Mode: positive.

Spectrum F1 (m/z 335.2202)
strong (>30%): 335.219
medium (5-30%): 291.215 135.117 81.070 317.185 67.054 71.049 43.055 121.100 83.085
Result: Low-mass fragments fit 135.117 C10H15+, 81.070 C6H9+, 71.049 C4H7O+, 67.054 C5H7+, 43.055 C3H7+.

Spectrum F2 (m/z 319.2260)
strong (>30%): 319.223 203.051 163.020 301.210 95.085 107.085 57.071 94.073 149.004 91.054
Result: Low-mass fragments fit 107.085 C8H11+, 95.085 C7H11+, 91.054 C7H7+. Commonly read as 91.054 (benzyl or tropylium), though other structures fit.

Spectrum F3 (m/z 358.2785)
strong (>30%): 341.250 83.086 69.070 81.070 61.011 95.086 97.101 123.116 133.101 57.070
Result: Neutral losses: NH3 to 341.250. Low-mass fragments fit 133.101 C10H13+, 97.101 C7H13+, 95.086 C7H11+, 81.070 C6H9+, 69.070 C5H9+, 57.070 C4H9+.

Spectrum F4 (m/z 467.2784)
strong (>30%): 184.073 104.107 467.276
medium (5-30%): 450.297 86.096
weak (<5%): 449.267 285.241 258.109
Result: Low-mass fragments fit 104.107 C5H14NO+, 86.096 C5H12N+. Commonly read as 104.107 (choline), though other structures fit.

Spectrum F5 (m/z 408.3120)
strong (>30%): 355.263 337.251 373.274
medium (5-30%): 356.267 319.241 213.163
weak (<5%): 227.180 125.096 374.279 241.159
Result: [M+NH4]+ of C24H38O4; probably 7alpha-hydroxy-3-oxo-5beta-cholan-24-oate, CC(CCC(=O)O)C1CCC2C3C(O)CC4CC(=O)CCC4(C)C3CCC12C or a near isomer. Class: Steroids and steroid derivatives. Estimated probability 0.83.
Possible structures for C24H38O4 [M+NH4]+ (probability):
  12alpha-hydroxy-3-oxo-5beta-cholan-24-oate, CC(CCC(=O)O)C1CCC2C3CCC4CC(=O)CCC4(C)C3CC(O)C12C 0.28
  7alpha-hydroxy-3-oxo-5beta-cholan-24-oate, CC(CCC(=O)O)C1CCC2C3C(O)CC4CC(=O)CCC4(C)C3CCC12C 0.21
  CC(CCC(=O)O)C1CCC2C3CC(=O)C4CC(O)CCC4(C)C3CCC12C 0.03
  something else 0.48
Annotated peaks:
  213.163 C16H21+
  319.241 C24H31+ loss of H11NO4
  337.251 C24H33O+ loss of H9NO3
  355.263 C24H35O2+ loss of 2 H2O + NH3
  373.274 C24H37O3+ loss of H2O + NH3

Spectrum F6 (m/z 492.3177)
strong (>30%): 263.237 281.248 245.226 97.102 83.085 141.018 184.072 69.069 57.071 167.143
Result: Low-mass fragments fit 167.143 C11H19O+, 141.018 C6H5O4+, 83.085 C6H11+.

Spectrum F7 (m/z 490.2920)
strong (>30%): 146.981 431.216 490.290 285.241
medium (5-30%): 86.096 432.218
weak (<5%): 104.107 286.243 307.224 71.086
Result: A weak lead: LPC 14:0, C22H46NO7P, [M+Na]+. Estimated probability 0.67.
Annotated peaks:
  86.096 C5H12N+
  104.107 C5H14NO+
  146.981 C2H5NaO4P+
  285.241 C17H33O3+
  431.216 C19H37NaO7P+ loss of C3H9N
  490.290 C22H46NNaO7P+ (precursor)

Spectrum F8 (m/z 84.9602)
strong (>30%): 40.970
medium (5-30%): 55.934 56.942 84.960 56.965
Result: Likely inorganic or metal-containing ion. Estimated probability 0.80.

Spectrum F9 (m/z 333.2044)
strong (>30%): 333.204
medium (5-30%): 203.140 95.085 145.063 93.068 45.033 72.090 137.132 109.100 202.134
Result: Low-mass fragments fit 137.132 C10H17+, 95.085 C7H11+, 45.033 C2H5O+.

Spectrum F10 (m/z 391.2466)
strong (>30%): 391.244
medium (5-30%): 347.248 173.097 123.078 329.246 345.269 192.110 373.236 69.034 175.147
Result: Tentative composition C21H36NaO5+.

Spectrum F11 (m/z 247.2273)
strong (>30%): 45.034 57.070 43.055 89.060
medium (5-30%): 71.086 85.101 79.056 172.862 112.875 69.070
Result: [M+H]+ of C14H30O3; probably 2-(2-decoxyethoxy)ethanol, CCCCCCCCCCOCCOCCO or a near isomer. Class: Organooxygen compounds. Estimated probability 0.71.
Possible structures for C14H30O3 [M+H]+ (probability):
  2-(2-decoxyethoxy)ethanol, CCCCCCCCCCOCCOCCO 0.71
  something else 0.29
Annotated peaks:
  43.055 C3H7+
  45.034 C2H5O+
  57.070 C4H9+
  69.070 C5H9+
  71.086 C5H11+
  85.101 C6H13+

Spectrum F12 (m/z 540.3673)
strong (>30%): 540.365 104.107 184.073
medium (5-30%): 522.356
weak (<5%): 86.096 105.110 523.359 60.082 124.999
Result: Likely formula C26H54NO8P ([M+H]+, ion C26H55NO8P+). Class: Glycerophospholipids. Estimated probability 0.93.
Annotated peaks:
  86.096 C5H12N+
  104.107 C5H14NO+
  184.073 C5H15NO4P+
  522.356 C26H53NO7P+ loss of H2O
  540.365 C26H55NO8P+ (precursor)

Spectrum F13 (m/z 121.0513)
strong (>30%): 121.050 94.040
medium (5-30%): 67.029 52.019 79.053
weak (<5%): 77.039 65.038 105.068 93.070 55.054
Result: Likely Purine, c1ncc2nc[nH]c2n1 (C5H4N4, [M+H]+). Estimated probability 0.84.
Possible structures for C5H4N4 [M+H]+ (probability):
  Purine, c1ncc2nc[nH]c2n1 0.84
  something else 0.16
Annotated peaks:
  52.019 C3H2N+ loss of C2H3N3
  67.029 C3H3N2+ loss of C2H2N2
  94.040 C4H4N3+ loss of HCN
  121.050 C5H5N4+ (precursor)

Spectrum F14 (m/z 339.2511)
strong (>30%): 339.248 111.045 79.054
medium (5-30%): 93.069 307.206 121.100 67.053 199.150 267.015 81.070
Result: Low-mass fragments fit 93.069 C7H9+, 81.070 C6H9+, 79.054 C6H7+.

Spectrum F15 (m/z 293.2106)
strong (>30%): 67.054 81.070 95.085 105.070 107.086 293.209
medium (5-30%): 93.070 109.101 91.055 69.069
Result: Low-mass fragments fit 109.101 C8H13+, 107.086 C8H11+, 105.070 C8H9+, 95.085 C7H11+, 93.070 C7H9+, 91.055 C7H7+, 81.070 C6H9+, 67.054 C5H7+. Commonly read as 91.055 (benzyl or tropylium), though other structures fit. Candidate ion formulas, none certain: C14H30KN4+, score 0.10.

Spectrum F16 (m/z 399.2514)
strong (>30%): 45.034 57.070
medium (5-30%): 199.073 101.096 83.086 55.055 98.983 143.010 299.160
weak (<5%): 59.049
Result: Likely Tri(butoxyethyl)phosphate, CCCCOCCOP(=O)(OCCOCCCC)OCCOCCCC (C18H39O7P, [M+H]+). Class: Organic phosphoric acids and derivatives. Estimated probability 0.86.
Possible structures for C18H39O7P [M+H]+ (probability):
  Tri(butoxyethyl)phosphate, CCCCOCCOP(=O)(OCCOCCCC)OCCOCCCC 0.86
  tris[2-(2-methylpropoxy)ethyl] phosphate, CC(C)COCCOP(=O)(OCCOCC(C)C)OCCOCC(C)C 0.05
  something else 0.09
Annotated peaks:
  45.034 C2H5O+
  55.055 C4H7+
  57.070 C4H9+ (*CCCC)
  83.086 C6H11+
  101.096 C6H13O+ (*CCOCCCC)
  143.010 C2H8O5P+
  199.073 C6H16O5P+

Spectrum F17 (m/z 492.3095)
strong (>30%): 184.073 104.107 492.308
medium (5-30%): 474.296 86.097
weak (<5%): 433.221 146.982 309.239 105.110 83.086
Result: A weak lead: LPC 16:2, C24H46NO7P, [M+H]+. Estimated probability 0.66.
Annotated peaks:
  86.097 C5H12N+
  104.107 C5H14NO+
  184.073 C5H15NO4P+
  474.296 C24H45NO6P+ loss of H2O
  492.308 C24H47NO7P+ (precursor)

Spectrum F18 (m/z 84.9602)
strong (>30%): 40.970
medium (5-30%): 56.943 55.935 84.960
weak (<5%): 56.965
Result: Likely inorganic or metal-containing ion. Estimated probability 0.80.

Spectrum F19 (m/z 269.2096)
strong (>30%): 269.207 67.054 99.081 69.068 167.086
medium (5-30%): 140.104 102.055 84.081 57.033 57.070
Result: Low-mass fragments fit 67.054 C5H7+, 57.070 C4H9+, 57.033 C3H5O+.

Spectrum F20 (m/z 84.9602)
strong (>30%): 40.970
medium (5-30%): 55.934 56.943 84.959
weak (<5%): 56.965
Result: Likely inorganic or metal-containing ion. Estimated probability 0.80.

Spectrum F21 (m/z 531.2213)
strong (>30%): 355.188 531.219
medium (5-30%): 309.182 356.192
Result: Likely formula C26H36O10 ([M+Na]+, ion C26H36NaO10+). Estimated probability 0.89.
Annotated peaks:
  309.182 C19H26NaO2+
  355.188 C20H28NaO4+
  531.219 C26H36NaO10+ (precursor)

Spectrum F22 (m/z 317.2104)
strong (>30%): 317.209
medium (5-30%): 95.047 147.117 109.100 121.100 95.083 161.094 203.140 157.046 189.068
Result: Low-mass fragments fit 147.117 C11H15+, 121.100 C9H13+.

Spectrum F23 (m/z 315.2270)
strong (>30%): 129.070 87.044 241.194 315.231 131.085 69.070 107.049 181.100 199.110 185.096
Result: Low-mass fragments fit 107.049 C7H7O+, 87.044 C4H7O2+, 69.070 C5H9+.

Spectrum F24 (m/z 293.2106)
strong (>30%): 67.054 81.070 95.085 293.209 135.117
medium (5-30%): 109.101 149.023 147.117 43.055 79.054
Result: Low-mass fragments fit 147.117 C11H15+, 135.117 C10H15+, 109.101 C8H13+, 95.085 C7H11+, 81.070 C6H9+, 79.054 C6H7+, 67.054 C5H7+.

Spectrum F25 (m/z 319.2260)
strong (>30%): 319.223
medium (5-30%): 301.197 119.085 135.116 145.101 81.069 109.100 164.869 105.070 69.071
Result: Low-mass fragments fit 145.101 C11H13+, 119.085 C9H11+, 81.069 C6H9+.

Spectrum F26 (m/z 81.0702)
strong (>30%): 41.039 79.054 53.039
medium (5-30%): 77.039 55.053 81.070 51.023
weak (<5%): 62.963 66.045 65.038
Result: Tentative composition C6H9+. Estimated probability 0.73.
Annotated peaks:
  41.039 C3H5+ loss of C3H4
  51.023 C4H3+ loss of C2H6
  53.039 C4H5+ loss of C2H4
  55.053 C4H7+ loss of C2H2
  81.070 C6H9+ (precursor)

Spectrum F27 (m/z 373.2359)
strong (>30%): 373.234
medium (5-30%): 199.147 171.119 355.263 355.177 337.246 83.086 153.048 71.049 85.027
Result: Tentative composition C21H34NaO4+.

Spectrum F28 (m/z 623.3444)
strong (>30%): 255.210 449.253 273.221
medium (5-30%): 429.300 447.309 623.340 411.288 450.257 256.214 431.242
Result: Likely formula C33H50O11 ([M+H]+, ion C33H51O11+). Class: Steroids and steroid derivatives. Estimated probability 0.89.
Possible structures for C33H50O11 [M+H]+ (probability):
  CC1C2C(CC3C4CCC5CC(OC6OC(C(=O)O)C(O)C(O)C6O)CCC5(C)C4CCC32C)OC12CCC(C(=O)O)CO2 (in silico) 0.12
  something else 0.88
Annotated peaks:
  255.210 C19H27+
  273.221 C19H29O+
  411.288 C27H39O3+
  429.300 C27H41O4+
  431.242 C25H35O6+
  447.309 C27H43O5+
  449.253 C25H37O7+
  623.340 C33H51O11+ (precursor)

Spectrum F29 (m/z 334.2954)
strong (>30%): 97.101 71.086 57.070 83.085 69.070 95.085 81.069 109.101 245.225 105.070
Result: [M+NH4]+ of C18H36O4; probably 9,10-Dihydroxystearic acid, CCCCCCCCC(O)C(O)CCCCCCCC(=O)O or a near isomer. Class: Fatty Acyls. Estimated probability 0.87.
Possible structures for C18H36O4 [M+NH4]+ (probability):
  6,7-dihydroxyoctadecanoic acid, CCCCCCCCCCCC(O)C(O)CCCCC(=O)O 0.07
  9,10-Dihydroxystearic acid, CCCCCCCCC(O)C(O)CCCCCCCC(=O)O 0.05
  7,8-dihydroxy stearic acid, CCCCCCCCCCC(O)C(O)CCCCCC(=O)O 0.04
  8,9-dihydroxyoctadecanoic acid, CCCCCCCCCC(O)C(O)CCCCCCC(=O)O 0.03
  something else 0.81
Annotated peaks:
  57.070 C4H9+
  69.070 C5H9+
  71.086 C5H11+
  81.069 C6H9+
  83.085 C6H11+
  95.085 C7H11+
  97.101 C7H13+
  105.070 C8H9+
  109.101 C8H13+
  245.225 C18H29+ loss of H11NO4

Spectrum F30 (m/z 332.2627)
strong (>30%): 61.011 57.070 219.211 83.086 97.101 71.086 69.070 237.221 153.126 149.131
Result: Low-mass fragments fit 97.101 C7H13+, 83.086 C6H11+, 71.086 C5H11+, 69.070 C5H9+, 57.070 C4H9+. Candidate ion formulas, none certain: C18H38NO2S+, score 0.39.

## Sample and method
Organism or sample type: Homo sapiens
Mass spectrometer: 6545 Q-TOF LC/MS
Dose: 30 uL injection
Title: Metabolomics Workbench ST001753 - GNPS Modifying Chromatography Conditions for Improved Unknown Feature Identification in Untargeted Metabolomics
